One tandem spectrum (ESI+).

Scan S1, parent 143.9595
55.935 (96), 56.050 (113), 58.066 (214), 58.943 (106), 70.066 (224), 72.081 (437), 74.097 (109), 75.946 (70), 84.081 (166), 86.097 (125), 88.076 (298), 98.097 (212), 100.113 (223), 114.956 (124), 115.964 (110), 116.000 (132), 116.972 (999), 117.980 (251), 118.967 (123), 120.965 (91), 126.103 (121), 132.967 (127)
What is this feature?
No confident formula. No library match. Elutes at 14 s.

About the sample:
Acquired on: Q Exactive HF
Run type: pooled QC
Project: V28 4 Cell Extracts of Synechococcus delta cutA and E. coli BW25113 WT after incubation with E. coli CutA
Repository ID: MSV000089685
